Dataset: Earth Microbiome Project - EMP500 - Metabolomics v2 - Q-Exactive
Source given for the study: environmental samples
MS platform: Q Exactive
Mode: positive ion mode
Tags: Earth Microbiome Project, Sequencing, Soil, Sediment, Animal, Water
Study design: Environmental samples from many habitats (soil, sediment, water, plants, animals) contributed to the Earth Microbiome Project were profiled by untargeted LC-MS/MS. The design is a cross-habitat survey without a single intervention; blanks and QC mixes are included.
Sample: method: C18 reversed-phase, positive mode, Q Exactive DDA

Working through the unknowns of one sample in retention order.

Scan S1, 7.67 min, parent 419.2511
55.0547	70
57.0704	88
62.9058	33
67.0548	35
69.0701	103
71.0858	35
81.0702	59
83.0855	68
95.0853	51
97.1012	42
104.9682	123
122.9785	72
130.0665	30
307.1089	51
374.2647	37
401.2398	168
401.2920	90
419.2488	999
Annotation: Mass differences fit H2O to 401.2398. Small ions: 97.1012 C7H13+, 95.0853 C7H11+, 83.0855 C6H11+, 81.0702 C6H9+, 71.0858 C5H11+, 69.0701 C5H9+, 57.0704 C4H9+, 55.0547 C4H7+. No formula scored well. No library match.

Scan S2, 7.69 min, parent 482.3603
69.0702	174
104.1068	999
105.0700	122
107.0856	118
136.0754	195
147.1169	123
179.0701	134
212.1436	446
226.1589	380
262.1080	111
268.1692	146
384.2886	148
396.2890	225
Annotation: Small ions: 147.1169 C11H15+, 136.0754 C8H10NO+, 107.0856 C8H11+, 105.0700 C8H9+, 104.1068 C5H14NO+, 69.0702 C5H9+. No formula scored well. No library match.

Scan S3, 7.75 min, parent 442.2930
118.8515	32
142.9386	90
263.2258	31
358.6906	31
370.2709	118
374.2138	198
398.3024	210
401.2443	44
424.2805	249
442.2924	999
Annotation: Ion formula probably C25H41NNaO4+.
